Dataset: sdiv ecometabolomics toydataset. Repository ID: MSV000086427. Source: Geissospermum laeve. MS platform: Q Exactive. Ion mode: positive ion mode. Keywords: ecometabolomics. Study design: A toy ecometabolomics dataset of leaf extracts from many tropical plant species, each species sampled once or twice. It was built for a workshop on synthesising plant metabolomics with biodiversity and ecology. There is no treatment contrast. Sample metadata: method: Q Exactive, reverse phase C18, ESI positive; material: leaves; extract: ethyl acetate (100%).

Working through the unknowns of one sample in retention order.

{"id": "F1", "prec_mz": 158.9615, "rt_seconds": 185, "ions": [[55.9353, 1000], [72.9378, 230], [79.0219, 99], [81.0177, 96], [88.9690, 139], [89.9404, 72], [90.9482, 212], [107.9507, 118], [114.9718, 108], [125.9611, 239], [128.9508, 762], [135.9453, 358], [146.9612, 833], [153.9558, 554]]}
Reads as inorganic or metal-containing ion. (p = 0.80)

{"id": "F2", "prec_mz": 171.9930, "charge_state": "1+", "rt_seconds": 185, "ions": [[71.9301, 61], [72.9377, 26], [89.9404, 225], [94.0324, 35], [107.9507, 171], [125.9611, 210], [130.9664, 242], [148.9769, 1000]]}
Reads as inorganic or metal-containing ion. (p = 0.80)

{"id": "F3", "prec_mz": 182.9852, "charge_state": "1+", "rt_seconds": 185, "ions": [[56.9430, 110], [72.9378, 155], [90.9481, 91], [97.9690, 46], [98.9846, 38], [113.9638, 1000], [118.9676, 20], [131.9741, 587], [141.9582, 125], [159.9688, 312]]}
Reads as inorganic or metal-containing ion. (p = 0.80)

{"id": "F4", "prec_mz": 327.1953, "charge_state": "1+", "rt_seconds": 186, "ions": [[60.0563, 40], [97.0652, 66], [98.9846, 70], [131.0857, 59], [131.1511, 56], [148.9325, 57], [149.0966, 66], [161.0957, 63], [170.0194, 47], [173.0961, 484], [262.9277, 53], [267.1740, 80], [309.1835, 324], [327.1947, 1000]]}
Tentative composition C21H27O3+. Class: Steroids and steroid derivatives. (p = 0.90).
Possible structures (probability): CC12C=CC(=O)C=C1CCC1C2C(O)CC2(C)C(C3CO3)C=CC12 as [M+H]+: 17%; Deprodone, CC(=O)C1(O)CCC2C3CCC4=CC(=O)C=CC4(C)C3C(O)CC21C as [M+H-H2O]+: 10%; CC(=O)OC1=C2C=CC3C(CCC4(C)C(=O)CCC34)C2(C)C=CC1 as [M+H]+: 6%; none of these: 67%
Peak assignments: 327.1947 C21H27O3+ (precursor); 267.1740 C19H23O+ (loss of C2H4O2); 173.0961 C12H13O+; 161.0957 C11H13O+; 149.0966 C10H13O+; 131.0857 C10H11+; 97.0652 C6H9O+

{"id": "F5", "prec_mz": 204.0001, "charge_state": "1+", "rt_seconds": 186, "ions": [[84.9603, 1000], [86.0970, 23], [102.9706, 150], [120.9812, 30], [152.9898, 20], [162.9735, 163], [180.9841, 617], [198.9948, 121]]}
Reads as inorganic or metal-containing ion. (p = 0.80)

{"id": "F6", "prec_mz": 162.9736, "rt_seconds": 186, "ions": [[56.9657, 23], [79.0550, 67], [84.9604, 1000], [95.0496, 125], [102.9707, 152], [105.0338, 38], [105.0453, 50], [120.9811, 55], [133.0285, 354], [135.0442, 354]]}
Likely calcium adduct ion: CaC3H7O3S+. (p = 0.60)

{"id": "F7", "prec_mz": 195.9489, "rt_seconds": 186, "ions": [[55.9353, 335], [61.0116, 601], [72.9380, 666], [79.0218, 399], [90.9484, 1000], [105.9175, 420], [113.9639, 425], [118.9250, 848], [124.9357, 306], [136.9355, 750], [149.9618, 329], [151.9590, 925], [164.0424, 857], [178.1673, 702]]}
Reads as inorganic or metal-containing ion. (p = 0.80)

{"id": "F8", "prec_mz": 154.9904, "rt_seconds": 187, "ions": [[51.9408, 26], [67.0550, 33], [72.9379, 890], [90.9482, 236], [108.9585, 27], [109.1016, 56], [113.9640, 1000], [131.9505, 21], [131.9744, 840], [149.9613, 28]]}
Reads as inorganic or metal-containing ion. (p = 0.80)

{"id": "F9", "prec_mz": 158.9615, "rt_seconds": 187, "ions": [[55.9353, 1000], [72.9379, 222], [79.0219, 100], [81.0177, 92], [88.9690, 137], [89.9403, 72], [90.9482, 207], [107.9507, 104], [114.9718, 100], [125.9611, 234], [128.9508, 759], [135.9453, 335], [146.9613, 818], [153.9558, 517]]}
Reads as inorganic or metal-containing ion. (p = 0.80)

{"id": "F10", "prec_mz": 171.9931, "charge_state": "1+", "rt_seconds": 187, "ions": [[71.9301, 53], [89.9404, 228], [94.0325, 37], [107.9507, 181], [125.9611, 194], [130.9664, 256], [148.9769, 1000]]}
Reads as inorganic or metal-containing ion. (p = 0.80)

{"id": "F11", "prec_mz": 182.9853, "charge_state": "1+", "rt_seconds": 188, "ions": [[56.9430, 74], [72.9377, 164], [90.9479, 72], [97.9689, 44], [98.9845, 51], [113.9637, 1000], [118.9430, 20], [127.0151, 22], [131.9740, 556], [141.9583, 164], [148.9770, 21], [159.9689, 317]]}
Reads as inorganic or metal-containing ion. (p = 0.80)

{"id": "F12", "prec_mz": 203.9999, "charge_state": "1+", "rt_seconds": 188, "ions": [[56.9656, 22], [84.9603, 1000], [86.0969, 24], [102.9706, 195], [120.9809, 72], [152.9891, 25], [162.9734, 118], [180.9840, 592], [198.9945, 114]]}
Reads as inorganic or metal-containing ion. (p = 0.80)

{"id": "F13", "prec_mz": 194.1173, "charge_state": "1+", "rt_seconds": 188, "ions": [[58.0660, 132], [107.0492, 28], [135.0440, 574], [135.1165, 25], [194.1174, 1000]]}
C11H16NO2+; most likely C11H16NO2 as [M]+. No structure assigned. (p = 0.88).
Possible structures for C11H16NO2 [M]+ (probability): (4-carboxyphenyl)methyl-trimethylazanium, C[N+](C)(C)Cc1ccc(C(=O)O)cc1: 56%; (3-carboxyphenyl)methyl-trimethylazanium, C[N+](C)(C)Cc1cccc(C(=O)O)c1: 6%; none of these: 38%
Peak assignments: 194.1174 C11H16NO2+ (precursor); 135.1165 C10H15+ (loss of CHNO2); 135.0440 C8H7O2+ (loss of C3H9N); 107.0492 C7H7O+ (loss of C4H9NO); 58.0660 C3H8N+

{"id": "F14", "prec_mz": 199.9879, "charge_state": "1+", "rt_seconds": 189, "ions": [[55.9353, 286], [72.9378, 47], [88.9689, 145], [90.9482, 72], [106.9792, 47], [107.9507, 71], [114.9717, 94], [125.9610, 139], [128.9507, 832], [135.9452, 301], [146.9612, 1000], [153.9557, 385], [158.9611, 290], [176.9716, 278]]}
Reads as inorganic or metal-containing ion. (p = 0.80)

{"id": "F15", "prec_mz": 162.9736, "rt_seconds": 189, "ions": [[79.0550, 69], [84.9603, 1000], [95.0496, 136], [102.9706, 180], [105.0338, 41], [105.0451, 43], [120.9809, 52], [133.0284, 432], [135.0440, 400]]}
Likely calcium adduct ion: CaC3H7O3S+. (p = 0.60)

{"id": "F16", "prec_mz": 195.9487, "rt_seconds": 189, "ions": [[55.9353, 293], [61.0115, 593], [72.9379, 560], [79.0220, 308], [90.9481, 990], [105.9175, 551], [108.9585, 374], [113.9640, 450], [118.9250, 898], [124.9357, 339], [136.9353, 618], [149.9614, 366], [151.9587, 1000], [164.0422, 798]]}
Reads as inorganic or metal-containing ion. (p = 0.80)

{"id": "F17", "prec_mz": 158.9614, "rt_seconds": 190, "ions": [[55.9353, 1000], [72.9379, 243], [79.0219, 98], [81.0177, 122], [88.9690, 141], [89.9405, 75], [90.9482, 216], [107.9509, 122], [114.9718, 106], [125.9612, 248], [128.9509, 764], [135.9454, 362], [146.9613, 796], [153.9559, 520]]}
Reads as inorganic or metal-containing ion. (p = 0.80)

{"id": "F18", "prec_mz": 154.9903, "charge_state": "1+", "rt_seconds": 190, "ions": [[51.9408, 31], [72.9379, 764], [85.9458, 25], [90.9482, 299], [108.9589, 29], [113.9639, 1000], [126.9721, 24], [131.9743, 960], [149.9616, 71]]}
Reads as inorganic or metal-containing ion. (p = 0.80)

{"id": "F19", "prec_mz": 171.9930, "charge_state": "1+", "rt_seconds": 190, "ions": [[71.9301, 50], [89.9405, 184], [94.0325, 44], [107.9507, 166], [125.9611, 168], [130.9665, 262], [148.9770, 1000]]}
Reads as inorganic or metal-containing ion. (p = 0.80)

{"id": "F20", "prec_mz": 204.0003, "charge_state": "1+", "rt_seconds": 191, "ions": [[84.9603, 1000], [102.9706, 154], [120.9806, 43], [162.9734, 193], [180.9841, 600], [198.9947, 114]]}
Reads as inorganic or metal-containing ion. (p = 0.80)

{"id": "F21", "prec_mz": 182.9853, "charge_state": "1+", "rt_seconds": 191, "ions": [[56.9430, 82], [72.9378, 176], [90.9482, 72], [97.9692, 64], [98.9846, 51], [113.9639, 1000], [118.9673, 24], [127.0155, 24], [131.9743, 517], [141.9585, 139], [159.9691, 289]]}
Reads as inorganic or metal-containing ion. (p = 0.80)

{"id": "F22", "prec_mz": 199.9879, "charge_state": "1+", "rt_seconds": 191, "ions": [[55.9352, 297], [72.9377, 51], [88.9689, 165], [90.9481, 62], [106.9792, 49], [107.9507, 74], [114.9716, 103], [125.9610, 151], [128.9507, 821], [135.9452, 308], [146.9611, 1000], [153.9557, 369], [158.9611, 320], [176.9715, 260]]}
Reads as inorganic or metal-containing ion. (p = 0.80)

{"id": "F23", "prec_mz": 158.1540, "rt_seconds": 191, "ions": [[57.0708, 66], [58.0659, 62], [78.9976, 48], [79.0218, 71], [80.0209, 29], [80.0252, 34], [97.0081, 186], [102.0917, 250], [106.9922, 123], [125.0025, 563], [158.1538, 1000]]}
Tentative composition C9H20NO+. This scan alone may not settle the call.

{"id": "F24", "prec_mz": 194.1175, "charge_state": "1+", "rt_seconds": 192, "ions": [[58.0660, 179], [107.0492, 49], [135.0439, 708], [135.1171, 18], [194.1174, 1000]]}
C11H16NO2+; most likely C11H16NO2 as [M]+. No structure assigned. (p = 0.88).
Possible structures for C11H16NO2 [M]+ (probability): (4-carboxyphenyl)methyl-trimethylazanium, C[N+](C)(C)Cc1ccc(C(=O)O)cc1: 57%; (3-carboxyphenyl)methyl-trimethylazanium, C[N+](C)(C)Cc1cccc(C(=O)O)c1: 6%; none of these: 37%
Peak assignments: 194.1174 C11H16NO2+ (precursor); 135.0439 C8H7O2+ (loss of C3H9N); 107.0492 C7H7O+ (loss of C4H9NO); 58.0660 C3H8N+

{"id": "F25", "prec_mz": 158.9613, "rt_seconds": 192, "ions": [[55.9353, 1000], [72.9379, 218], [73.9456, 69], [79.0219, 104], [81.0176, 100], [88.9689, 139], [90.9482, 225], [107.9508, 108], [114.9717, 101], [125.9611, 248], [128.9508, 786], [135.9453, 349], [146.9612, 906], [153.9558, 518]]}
Reads as inorganic or metal-containing ion. (p = 0.80)

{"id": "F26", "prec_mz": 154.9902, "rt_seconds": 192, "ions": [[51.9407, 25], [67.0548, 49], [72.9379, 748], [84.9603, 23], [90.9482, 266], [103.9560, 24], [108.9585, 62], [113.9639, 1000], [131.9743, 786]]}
Reads as inorganic or metal-containing ion. (p = 0.80)

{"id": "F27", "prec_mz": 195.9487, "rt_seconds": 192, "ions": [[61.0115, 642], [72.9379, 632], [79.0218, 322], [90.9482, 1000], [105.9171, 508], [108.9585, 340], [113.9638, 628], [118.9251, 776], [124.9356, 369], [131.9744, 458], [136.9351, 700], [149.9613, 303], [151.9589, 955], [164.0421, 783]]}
Reads as inorganic or metal-containing ion. (p = 0.80)

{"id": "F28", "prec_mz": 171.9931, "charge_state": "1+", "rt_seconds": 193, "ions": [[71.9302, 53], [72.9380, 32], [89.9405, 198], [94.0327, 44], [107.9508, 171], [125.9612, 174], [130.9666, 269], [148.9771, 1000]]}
Reads as inorganic or metal-containing ion. (p = 0.80)

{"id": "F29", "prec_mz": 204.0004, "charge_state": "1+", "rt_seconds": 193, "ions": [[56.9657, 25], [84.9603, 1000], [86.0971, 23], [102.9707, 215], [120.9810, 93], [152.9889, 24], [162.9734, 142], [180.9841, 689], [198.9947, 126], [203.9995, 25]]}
Reads as inorganic or metal-containing ion. (p = 0.80)
